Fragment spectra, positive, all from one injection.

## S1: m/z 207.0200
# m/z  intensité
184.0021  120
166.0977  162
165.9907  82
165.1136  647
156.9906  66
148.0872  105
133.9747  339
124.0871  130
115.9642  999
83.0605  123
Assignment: No confident match or formula. It comes off at 6.4 min.

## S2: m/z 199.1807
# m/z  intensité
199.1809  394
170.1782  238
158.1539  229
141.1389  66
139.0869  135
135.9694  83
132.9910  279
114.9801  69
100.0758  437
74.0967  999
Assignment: Main product ions: 158.1539 C9H20NO+, 141.1389 C8H17N2+, 100.0758 C5H10NO+, 74.0967 C4H12N+. Ion C11H23N2O+, likely [M+H]+ of C11H22N2O; structure open. It comes off at 6.5 min.
Possible structures for C11H22N2O [M+H]+ (probability): 3-cyclohexyl-1,1-diethylurea, CCN(CC)C(=O)NC1CCCCC1 (36%) | not listed (64%)

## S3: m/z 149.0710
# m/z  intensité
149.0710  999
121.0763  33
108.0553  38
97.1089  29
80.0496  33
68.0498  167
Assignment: Fragments: 121.0763 C7H9N2+, 80.0496 C5H6N+, 68.0498 C4H6N+. Ion C8H9N2O+, likely [M+H]+ of C8H8N2O; structure open. It comes off at 6.5 min.
Possible structures for C8H8N2O [M+H]+ (probability): 1-methylimidazo[1,2-a]pyridin-5-one, Cn1ccn2c(=O)cccc12 (6%) | 3-methyl-5-pyrrol-1-yl-1,2-oxazole, Cc1cc(-n2cccc2)on1 (5%) | 2-methyl-4-(3H-pyrrol-2-yl)-1,3-oxazole, Cc1nc(C2=NC=CC2)co1 (3%) | not listed (86%)

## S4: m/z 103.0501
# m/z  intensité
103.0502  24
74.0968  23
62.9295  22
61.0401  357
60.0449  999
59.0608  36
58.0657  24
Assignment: [M+H]+ of C3H6N2O2, probably Acetylurea, CC(=O)NC(N)=O. It comes off at 6.5 min.
Possible structures for C3H6N2O2 [M+H]+ (probability): Acetylurea, CC(=O)NC(N)=O (80%) | not listed (20%)

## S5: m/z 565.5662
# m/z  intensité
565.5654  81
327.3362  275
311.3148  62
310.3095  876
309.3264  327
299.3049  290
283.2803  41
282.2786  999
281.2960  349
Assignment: Fragments: 310.3095 C20H40NO+, 282.2786 C18H36NO+. Likely N-[2-(hexadecanoylamino)ethyl]octadecanamide, CCCCCCCCCCCCCCCCCC(=O)NCCNC(=O)CCCCCCCCCCCCCCC or a close isomer (C36H72N2O2, [M+H]+). Likely class: Fatty Acyls. It comes off at 6.5 min.
Possible structures for C36H72N2O2 [M+H]+ (probability): N-[2-(hexadecanoylamino)ethyl]octadecanamide, CCCCCCCCCCCCCCCCCC(=O)NCCNC(=O)CCCCCCCCCCCCCCC (73%) | not listed (27%)

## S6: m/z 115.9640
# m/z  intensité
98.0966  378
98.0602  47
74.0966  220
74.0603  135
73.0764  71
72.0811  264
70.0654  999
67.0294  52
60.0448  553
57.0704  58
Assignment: Unknown. It comes off at 6.5 min.

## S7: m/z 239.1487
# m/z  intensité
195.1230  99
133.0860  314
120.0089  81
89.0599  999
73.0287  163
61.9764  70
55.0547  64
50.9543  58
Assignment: Fragment formulas: 195.1230 C8H19O5+, 133.0860 C6H13O3+, 89.0599 C4H9O2+, 73.0287 C3H5O2+. [M+H]+ of C10H22O6, probably pentaethylene glycol, OCCOCCOCCOCCOCCO. Likely class: Organooxygen compounds. It comes off at 6.5 min.
Possible structures for C10H22O6 [M+H]+ (probability): pentaethylene glycol, OCCOCCOCCOCCOCCO (85%) | not listed (15%)

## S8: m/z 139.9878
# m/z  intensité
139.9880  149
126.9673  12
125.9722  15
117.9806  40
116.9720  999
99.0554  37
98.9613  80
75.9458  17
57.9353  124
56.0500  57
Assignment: Likely inorganic or metal-containing ion. A better scan would help confirm this. It comes off at 6.5 min.

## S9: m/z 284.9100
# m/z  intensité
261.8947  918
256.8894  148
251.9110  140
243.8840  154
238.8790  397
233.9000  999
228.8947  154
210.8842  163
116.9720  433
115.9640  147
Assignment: Likely inorganic or metal-containing ion. It comes off at 6.5 min.

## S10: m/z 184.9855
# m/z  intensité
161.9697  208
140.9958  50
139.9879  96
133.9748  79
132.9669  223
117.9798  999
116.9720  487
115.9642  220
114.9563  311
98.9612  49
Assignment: Likely inorganic or metal-containing ion. It comes off at 6.6 min.

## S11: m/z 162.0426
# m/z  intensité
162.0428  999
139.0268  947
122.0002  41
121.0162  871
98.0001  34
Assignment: Probably not a sample metabolite as such: calcium adduct ion, CaC2H10N4O2+. It comes off at 6.6 min.

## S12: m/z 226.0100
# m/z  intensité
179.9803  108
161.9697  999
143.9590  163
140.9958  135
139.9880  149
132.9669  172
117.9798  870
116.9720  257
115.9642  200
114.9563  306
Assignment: Likely inorganic or metal-containing ion. It comes off at 6.6 min.

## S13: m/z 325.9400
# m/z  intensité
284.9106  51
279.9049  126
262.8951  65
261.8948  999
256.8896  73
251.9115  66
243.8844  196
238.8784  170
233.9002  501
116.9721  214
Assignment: Likely inorganic or metal-containing ion. It comes off at 6.6 min.

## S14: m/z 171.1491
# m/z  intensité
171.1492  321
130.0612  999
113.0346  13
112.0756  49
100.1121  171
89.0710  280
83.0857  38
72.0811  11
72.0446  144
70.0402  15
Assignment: Ion C9H19N2O+, likely [M+H]+ of C9H18N2O; structure open. Some main peaks are unassigned, so the spectrum may be mixed. It comes off at 6.6 min.

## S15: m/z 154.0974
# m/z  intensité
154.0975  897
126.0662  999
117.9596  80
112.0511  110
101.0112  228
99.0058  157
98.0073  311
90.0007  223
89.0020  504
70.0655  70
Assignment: Ion C7H12N3O+, likely [M+H]+ of C7H11N3O; structure open. It comes off at 6.6 min.

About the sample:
Source given for the study: environmental samples
Instrument: Q Exactive
Preparation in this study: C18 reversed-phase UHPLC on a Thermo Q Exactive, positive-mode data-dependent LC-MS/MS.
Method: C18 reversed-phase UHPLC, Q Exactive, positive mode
Project: EMP 500 Metabolomics
